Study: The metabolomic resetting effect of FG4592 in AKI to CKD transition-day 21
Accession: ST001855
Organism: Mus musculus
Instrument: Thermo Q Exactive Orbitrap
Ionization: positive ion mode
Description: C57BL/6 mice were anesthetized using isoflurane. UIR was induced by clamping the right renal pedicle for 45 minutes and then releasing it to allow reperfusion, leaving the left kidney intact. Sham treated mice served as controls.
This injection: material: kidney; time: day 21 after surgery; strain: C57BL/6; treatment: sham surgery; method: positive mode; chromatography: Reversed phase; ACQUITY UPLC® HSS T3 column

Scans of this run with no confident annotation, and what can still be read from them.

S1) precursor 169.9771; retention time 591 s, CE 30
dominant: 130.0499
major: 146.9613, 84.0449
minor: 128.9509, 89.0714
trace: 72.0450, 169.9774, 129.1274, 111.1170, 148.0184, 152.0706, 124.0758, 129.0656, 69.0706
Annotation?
Likely iron adduct ion: FeC4H6N2O2+. Confidence 0.97.

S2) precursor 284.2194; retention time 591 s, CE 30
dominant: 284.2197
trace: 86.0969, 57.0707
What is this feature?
Tentatively 2-[2-(2-hydroxyethoxy)ethyl-octylamino]ethanol, CCCCCCCCN(CCO)CCOCCO (C14H31NO3, [M+Na]+). Class: Organonitrogen compounds. This ion alone may not settle the call. Confidence 0.65.
Assigned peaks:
  284.2197 precursor
  86.0969 C5H12N+
  57.0707 C4H9+

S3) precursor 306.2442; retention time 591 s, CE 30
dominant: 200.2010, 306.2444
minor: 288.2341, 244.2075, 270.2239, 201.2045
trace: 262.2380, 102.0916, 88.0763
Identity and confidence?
Neutral losses: H2O to 288.2341, 2 H2O to 270.2239. Low-mass fragments fit 102.0916 C5H12NO+, 88.0763 C4H10NO+. Formula: undetermined. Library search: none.

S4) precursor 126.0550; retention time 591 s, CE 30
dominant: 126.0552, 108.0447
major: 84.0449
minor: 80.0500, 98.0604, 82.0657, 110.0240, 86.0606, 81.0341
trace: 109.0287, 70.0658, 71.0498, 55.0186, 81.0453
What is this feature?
C6H8NO2+; most likely C6H7NO2 as [M+H]+. No structure assigned. Confidence 0.89.
Assigned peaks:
  126.0552 precursor
  110.0240 C5H4NO2+ (loss of CH4)
  109.0287 C6H5O2+ (loss of NH3)
  108.0447 C6H6NO+ (loss of H2O)
  98.0604 C5H8NO+ (loss of CO)
  84.0449 C4H6NO+ (loss of C2H2O)
  82.0657 C5H8N+ (loss of CO2)
  81.0341 C5H5O+ (loss of CH3NO)
  80.0500 C5H6N+ (loss of CH2O2)
  71.0498 C4H7O+ (loss of C2HNO)
  70.0658 C4H8N+ (loss of C2O2)
  55.0186 C3H3O+ (loss of C3H5NO)
Possible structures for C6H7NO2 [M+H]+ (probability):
  4-Aminocatechol, Nc1ccc(O)c(O)c1 0.13
  3-aminobenzene-1,2-diol, Nc1cccc(O)c1O 0.03
  4-aminobenzene-1,3-diol, Nc1ccc(O)cc1O 0.03
  not listed 0.81

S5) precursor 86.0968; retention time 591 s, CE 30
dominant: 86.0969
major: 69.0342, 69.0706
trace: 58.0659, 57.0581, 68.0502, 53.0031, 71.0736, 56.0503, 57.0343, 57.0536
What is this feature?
C5H12N+; most likely C5H11N as [M+H]+. No structure assigned.

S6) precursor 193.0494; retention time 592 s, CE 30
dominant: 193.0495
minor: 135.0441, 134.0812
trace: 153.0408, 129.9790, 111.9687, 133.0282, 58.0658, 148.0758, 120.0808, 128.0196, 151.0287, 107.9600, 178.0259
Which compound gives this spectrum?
Neutral losses: C2H4O2 to 133.0282. Low-mass fragments fit 58.0658 C3H8N+. Formula: undetermined. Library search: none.

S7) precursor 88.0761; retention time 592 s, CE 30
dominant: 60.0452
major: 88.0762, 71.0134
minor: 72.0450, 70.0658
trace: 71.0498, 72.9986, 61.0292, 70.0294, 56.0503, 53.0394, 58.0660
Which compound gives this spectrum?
C4H10NO+; most likely C4H9NO as [M+H]+. No structure assigned. Confidence 0.76.
Assigned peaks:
  88.0762 precursor
  72.0450 C3H6NO+ (loss of CH4)
  71.0498 C4H7O+ (loss of NH3)
  70.0658 C4H8N+ (loss of H2O)
  60.0452 C2H6NO+ (loss of C2H4)
Possible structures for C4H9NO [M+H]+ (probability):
  N-ethylacetamide, CCNC(C)=O 0.36
  Butyramide, CCCC(N)=O 0.08
  not listed 0.56

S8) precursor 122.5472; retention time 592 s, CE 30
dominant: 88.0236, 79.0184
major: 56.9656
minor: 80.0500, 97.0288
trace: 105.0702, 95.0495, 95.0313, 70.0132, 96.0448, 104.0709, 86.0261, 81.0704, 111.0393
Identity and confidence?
Formula: undetermined. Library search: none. The spectrum may be mixed.

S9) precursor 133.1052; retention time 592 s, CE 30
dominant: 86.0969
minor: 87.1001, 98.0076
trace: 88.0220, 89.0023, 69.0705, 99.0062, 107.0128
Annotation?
C6H14NO2+; most likely C6H13NO2 as [M+H]+. No structure assigned. What was isolated is the M+1 isotope of that ion. Confidence 0.92. The spectrum may be mixed.

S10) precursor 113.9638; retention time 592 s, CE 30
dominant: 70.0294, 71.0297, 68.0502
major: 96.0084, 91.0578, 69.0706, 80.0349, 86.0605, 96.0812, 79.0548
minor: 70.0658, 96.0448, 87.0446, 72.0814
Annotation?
Formula: undetermined. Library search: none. The spectrum may be mixed.

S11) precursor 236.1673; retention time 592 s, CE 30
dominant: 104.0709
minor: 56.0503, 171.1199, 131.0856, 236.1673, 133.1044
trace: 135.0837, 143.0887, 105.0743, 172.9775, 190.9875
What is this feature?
Ranked ion formulas (unconfirmed): C11H26NO2S+, score 0.76. Under C11H26NO2S+: assigned ions: 171.1199 C10H19S+, 143.0887 C8H15S+, 135.0837 C6H15OS+, 133.1044 C7H17S+, 104.0709 C4H10NO2+, 56.0503 C3H6N+. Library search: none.

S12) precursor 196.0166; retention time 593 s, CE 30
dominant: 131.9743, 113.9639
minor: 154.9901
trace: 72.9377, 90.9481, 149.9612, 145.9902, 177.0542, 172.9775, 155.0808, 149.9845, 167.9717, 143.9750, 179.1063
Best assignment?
Likely inorganic or metal-containing ion. Confidence 0.80.

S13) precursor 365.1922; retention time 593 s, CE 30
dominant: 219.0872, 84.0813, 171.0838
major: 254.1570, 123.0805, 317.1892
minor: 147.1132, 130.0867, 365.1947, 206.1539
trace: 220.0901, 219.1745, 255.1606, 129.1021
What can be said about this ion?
C16H33N2O3S2+; most likely C16H32N2O3S2 as [M+H]+. No structure assigned. Class: Carboxylic acids and derivatives. Confidence 0.78.
Assigned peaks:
  365.1947 precursor
  317.1892 C15H29N2O3S+ (loss of CH4S)
  254.1570 C14H24NOS+
  219.1745 C15H23O+
  219.0872 C10H19OS2+
  206.1539 C13H20NO+
  171.0838 C9H15OS+
  147.1132 C6H15N2O2+
  130.0867 C6H12NO2+
  123.0805 C8H11O+
  84.0813 C5H10N+
Possible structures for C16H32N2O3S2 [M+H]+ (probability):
  CSCCC(CCCCC(=O)NCCCCC(N)C(=O)O)SC (in silico) 0.18
  not listed 0.82

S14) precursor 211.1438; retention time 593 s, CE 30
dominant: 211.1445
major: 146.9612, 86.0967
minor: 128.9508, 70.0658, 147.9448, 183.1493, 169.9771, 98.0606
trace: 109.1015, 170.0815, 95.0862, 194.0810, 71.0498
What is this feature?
Ion formula probably C11H19N2O2+. The spectrum may be mixed.

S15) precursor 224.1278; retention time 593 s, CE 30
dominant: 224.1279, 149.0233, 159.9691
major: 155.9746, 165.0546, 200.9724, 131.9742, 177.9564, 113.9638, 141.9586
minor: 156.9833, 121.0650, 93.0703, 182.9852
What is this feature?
Ion formula probably C12H18NO3+. Much of the strong signal is not assigned to this ion. The spectrum may be mixed.
